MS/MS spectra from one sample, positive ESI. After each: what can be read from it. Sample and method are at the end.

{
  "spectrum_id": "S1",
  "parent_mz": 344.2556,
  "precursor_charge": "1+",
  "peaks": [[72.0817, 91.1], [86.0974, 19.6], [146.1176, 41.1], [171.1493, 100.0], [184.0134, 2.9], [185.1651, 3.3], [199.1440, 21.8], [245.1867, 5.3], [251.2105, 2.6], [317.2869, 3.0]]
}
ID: Likely formula C17H33N3O4 ([M+H]+, ion C17H34N3O4+). This scan alone may not settle the call. Retention 20.5 min.
Fragment ions: 245.1867: C12H25N2O3+ loss of C5H9NO; 171.1493: C9H19N2O+; 146.1176: C7H16NO2+; 86.0974: C5H12N+; 72.0817: C4H10N+

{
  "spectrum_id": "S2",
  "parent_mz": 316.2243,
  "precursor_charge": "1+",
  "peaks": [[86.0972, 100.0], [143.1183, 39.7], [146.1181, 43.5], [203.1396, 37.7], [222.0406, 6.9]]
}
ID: Likely formula C15H29N3O4 ([M+H]+, ion C15H30N3O4+). Retention 20.6 min.
Fragment ions: 203.1396: C9H19N2O3+; 146.1181: C7H16NO2+; 143.1183: C7H15N2O+; 86.0972: C5H12N+
Possible structures for C15H29N3O4 [M+H]+ (probability): 0.35 Leu-Ile-Ala, CCC(C)C(NC(=O)C(N)CC(C)C)C(=O)NC(C)C(=O)O; 0.05 Ile-Ile-Ala, CCC(C)C(N)C(=O)NC(C(=O)NC(C)C(=O)O)C(C)CC; 0.60 other

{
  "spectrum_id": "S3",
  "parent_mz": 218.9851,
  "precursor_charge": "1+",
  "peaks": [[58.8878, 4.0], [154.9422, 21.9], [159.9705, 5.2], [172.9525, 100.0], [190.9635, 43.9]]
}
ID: Reads as inorganic or metal-containing ion. Retention 20.3 min.

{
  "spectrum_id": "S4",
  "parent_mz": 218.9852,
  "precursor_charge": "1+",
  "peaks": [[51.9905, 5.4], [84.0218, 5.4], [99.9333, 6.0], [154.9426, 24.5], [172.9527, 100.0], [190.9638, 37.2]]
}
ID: Reads as inorganic or metal-containing ion. Retention 20.5 min.

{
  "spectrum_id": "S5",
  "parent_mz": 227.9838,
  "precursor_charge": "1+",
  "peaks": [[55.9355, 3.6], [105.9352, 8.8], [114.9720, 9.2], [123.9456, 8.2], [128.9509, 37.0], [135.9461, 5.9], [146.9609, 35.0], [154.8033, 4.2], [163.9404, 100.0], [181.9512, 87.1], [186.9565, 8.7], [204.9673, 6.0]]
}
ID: Reads as inorganic or metal-containing ion. Retention 20.5 min.

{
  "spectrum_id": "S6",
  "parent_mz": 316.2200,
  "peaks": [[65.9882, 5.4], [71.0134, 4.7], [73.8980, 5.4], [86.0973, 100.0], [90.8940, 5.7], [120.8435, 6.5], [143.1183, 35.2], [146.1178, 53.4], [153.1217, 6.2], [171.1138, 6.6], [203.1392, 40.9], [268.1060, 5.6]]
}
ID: By mass alone: 86.0973 C5H12N+. Commonly read as 86.0973 (leucine or isoleucine immonium), though other structures fit. Retention 20.4 min.

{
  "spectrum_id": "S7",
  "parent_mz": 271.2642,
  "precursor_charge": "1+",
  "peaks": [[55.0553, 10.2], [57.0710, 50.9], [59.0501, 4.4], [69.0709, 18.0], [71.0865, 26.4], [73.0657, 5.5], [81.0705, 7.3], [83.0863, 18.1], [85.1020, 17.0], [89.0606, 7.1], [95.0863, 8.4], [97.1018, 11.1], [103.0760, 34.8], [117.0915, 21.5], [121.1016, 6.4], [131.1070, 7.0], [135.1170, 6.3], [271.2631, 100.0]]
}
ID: By mass alone: 117.0915 C6H13O2+, 103.0760 C5H11O2+, 97.1018 C7H13+, 89.0606 C4H9O2+, 85.1020 C6H13+, 83.0863 C6H11+, 73.0657 C4H9O+, 71.0865 C5H11+, 69.0709 C5H9+, 59.0501 C3H7O+. Retention 20.6 min.

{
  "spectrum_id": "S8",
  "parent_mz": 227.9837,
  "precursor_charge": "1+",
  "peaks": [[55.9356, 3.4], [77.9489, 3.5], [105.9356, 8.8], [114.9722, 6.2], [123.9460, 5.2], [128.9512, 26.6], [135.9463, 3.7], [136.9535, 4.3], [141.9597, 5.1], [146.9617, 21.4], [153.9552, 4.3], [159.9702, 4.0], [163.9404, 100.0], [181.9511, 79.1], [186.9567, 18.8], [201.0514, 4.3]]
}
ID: Reads as inorganic or metal-containing ion. Retention 20.5 min.

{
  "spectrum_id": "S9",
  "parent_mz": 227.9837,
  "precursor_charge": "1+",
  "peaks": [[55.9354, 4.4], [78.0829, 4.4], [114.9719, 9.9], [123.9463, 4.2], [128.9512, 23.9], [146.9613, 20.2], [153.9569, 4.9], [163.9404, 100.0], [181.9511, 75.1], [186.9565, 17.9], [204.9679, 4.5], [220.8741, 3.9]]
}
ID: Reads as inorganic or metal-containing ion. Retention 20.3 min.

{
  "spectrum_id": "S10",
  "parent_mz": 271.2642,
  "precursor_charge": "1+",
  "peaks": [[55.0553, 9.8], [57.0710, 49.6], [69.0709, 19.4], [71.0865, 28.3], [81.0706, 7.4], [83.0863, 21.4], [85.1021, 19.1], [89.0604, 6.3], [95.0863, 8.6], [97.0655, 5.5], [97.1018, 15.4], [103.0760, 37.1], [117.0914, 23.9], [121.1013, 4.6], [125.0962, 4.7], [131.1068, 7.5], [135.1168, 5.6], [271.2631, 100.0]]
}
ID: By mass alone: 117.0914 C6H13O2+, 103.0760 C5H11O2+, 97.1018 C7H13+, 89.0604 C4H9O2+, 85.1021 C6H13+, 83.0863 C6H11+, 71.0865 C5H11+, 69.0709 C5H9+. Retention 20.3 min.

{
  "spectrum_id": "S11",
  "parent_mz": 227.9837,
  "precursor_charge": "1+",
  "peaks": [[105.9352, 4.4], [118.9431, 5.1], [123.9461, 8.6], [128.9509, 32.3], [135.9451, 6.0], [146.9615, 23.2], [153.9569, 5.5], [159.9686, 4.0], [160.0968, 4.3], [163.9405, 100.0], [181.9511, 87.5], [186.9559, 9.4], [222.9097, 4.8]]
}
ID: Reads as inorganic or metal-containing ion. Retention 20.5 min.

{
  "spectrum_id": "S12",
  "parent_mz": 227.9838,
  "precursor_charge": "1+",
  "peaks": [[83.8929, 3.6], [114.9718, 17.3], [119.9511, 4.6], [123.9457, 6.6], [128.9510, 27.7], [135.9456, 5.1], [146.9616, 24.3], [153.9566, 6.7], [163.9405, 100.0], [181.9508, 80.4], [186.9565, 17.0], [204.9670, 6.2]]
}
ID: Reads as inorganic or metal-containing ion. Retention 20.4 min.

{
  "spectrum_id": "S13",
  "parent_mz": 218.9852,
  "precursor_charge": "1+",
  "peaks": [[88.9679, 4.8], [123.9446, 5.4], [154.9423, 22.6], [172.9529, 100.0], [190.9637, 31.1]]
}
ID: Reads as inorganic or metal-containing ion. Retention 20.4 min.

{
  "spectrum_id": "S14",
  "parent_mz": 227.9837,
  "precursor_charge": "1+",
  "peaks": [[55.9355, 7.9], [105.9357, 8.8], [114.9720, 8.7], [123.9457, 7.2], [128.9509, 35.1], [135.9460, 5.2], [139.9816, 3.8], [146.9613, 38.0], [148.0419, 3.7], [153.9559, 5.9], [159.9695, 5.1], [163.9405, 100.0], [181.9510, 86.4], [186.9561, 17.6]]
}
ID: Reads as inorganic or metal-containing ion. Retention 20.4 min.

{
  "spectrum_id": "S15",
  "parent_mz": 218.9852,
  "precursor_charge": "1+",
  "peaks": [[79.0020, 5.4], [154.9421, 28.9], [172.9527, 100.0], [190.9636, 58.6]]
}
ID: Reads as inorganic or metal-containing ion. Retention 20.5 min.

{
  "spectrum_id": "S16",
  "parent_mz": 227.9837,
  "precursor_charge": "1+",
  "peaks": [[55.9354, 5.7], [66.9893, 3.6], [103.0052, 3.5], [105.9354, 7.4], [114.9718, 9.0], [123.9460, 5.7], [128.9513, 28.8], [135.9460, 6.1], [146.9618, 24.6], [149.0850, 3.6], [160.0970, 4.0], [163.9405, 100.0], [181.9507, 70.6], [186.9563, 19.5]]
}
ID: Reads as inorganic or metal-containing ion. Retention 20.6 min.

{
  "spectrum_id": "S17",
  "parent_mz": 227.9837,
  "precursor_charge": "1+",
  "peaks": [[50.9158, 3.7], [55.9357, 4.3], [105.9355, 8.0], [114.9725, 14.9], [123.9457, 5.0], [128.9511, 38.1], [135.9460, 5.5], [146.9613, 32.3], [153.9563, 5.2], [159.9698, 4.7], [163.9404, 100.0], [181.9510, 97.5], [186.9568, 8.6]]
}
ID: Reads as inorganic or metal-containing ion. Retention 20.4 min.

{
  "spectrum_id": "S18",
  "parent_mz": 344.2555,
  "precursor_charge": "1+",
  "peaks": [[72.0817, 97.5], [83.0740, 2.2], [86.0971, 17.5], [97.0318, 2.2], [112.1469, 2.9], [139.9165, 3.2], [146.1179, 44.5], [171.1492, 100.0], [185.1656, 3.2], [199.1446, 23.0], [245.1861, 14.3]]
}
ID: Likely formula C17H33N3O4 ([M+H]+, ion C17H34N3O4+). Likely class: Polypeptides. Retention 20.6 min.
Fragment ions: 199.1446: C10H19N2O2+; 146.1179: C7H16NO2+; 86.0971: C5H12N+; 72.0817: C4H10N+
Possible structures for C17H33N3O4 [M+H]+ (probability): 0.10 CCC(C)C(NC(=O)C(NC(=O)C(N)C(C)C)C(C)C)C(=O)OC (in silico); 0.90 other

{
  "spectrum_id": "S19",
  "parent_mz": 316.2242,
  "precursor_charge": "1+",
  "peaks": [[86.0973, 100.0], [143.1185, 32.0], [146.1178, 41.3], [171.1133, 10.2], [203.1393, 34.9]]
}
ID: Likely formula C15H29N3O4 ([M+H]+, ion C15H30N3O4+). Retention 20.5 min.
Fragment ions: 203.1393: C9H19N2O3+; 171.1133: C8H15N2O2+; 146.1178: C7H16NO2+; 143.1185: C7H15N2O+; 86.0973: C5H12N+
Possible structures for C15H29N3O4 [M+H]+ (probability): 0.30 Leu-Ile-Ala, CCC(C)C(NC(=O)C(N)CC(C)C)C(=O)NC(C)C(=O)O; 0.70 other

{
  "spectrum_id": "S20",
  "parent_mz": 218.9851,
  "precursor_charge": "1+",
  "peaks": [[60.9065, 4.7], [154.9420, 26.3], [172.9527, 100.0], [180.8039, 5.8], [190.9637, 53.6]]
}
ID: Reads as inorganic or metal-containing ion. Retention 20.4 min.

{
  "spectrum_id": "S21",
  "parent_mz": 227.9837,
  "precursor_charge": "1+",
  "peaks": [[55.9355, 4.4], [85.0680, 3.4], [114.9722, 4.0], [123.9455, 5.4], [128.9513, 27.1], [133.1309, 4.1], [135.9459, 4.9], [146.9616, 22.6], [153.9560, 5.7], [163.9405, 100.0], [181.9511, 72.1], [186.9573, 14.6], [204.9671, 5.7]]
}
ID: Reads as inorganic or metal-containing ion. Retention 20.3 min.

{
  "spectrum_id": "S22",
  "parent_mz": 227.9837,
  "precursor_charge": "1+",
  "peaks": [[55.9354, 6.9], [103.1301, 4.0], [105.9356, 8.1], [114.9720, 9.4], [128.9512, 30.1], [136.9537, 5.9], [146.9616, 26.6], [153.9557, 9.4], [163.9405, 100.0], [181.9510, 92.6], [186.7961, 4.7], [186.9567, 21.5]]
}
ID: Reads as inorganic or metal-containing ion. Retention 20.4 min.

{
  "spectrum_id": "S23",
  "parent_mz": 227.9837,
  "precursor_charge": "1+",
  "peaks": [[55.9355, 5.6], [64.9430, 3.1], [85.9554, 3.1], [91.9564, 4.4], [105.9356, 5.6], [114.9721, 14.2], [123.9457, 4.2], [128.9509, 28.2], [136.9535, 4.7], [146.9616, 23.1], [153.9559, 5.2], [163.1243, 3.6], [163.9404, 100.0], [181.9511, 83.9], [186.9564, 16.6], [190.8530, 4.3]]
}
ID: Reads as inorganic or metal-containing ion. Retention 20.5 min.

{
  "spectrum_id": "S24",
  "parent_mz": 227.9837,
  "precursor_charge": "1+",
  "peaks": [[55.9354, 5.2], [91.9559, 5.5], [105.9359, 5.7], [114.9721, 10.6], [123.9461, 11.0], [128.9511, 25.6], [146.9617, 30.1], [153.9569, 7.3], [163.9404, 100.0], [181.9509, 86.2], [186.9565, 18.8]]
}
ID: Reads as inorganic or metal-containing ion. Retention 20.3 min.

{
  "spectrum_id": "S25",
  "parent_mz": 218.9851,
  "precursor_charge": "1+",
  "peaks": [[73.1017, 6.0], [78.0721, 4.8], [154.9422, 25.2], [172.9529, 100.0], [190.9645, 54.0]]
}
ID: Reads as inorganic or metal-containing ion. Retention 20.5 min.

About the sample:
Organism: Streptomyces coelicolor
Acquired on: Diones UltiMate 3000
Preparation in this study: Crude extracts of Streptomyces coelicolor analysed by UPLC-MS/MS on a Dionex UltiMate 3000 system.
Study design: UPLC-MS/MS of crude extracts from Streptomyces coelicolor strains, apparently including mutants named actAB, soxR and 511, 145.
Data set: Streptomyces data August 2019
Tags: Streptomyces
MassIVE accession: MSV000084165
